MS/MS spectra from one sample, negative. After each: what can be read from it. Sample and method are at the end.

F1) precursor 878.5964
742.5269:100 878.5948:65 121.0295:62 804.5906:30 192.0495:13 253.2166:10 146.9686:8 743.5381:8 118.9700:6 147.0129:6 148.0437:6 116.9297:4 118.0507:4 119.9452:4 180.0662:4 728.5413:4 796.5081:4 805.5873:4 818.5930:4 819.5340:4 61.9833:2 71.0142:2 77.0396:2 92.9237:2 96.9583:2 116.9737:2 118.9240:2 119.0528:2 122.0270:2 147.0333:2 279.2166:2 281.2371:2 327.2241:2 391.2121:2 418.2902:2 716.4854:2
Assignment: Ion formula probably C49H85NO10P-. This scan alone may not settle the call. (p = 0.74). tR 2.1 min.

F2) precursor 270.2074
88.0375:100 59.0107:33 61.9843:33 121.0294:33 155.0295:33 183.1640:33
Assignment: C15H28NO3-; most likely C15H29NO3 as [M-H]-. No structure assigned. Some main peaks are unassigned, so the spectrum may be mixed. tR 2.2 min.

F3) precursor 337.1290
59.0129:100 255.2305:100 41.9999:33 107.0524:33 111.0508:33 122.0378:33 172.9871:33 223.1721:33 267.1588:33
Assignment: Ion formula probably C17H21O7-. Some main peaks are unassigned, so the spectrum may be mixed. The spectrum may be mixed. tR 2.2 min.

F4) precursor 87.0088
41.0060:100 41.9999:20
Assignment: Ion formula C3H3O3-; adduct and structure open. This scan alone may not settle the call. tR 2.2 min.

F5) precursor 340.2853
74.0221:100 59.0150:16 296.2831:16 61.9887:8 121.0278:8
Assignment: Ion formula probably C20H38NO3-. Some main peaks are unassigned, so the spectrum may be mixed. tR 2.2 min.

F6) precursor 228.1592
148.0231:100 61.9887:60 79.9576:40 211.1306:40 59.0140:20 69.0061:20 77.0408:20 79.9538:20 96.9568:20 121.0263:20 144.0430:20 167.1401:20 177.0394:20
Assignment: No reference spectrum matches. Formula: undetermined. Fragments with one fitting formula: 59.0140 C2H3O2-. tR 2.2 min.

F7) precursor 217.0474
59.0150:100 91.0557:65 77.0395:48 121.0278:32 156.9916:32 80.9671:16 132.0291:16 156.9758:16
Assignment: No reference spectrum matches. Ranked ion formulas (unconfirmed): C10H8F3O2- (score 0.43, explains 75%); C7H9N2O6- (score 0.23, explains 60%). Fragments with one fitting formula: 91.0557 C7H7-, 77.0395 C6H5-, 59.0150 C2H3O2-. The spectrum may be mixed. tR 2.2 min.

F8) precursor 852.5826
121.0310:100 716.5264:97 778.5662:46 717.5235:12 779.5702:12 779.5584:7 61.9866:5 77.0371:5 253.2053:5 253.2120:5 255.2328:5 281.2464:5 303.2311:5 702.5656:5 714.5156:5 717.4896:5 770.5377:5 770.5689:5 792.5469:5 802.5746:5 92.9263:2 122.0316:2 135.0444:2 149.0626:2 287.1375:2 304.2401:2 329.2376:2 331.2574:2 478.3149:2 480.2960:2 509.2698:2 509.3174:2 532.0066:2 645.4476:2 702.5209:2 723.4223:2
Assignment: Ion formula probably C47H83NO10P-. This scan alone may not settle the call. tR 2.2 min.

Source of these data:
Organism: Homo sapiens
MS platform: ABI Sciex 6600 TripleTOF
Study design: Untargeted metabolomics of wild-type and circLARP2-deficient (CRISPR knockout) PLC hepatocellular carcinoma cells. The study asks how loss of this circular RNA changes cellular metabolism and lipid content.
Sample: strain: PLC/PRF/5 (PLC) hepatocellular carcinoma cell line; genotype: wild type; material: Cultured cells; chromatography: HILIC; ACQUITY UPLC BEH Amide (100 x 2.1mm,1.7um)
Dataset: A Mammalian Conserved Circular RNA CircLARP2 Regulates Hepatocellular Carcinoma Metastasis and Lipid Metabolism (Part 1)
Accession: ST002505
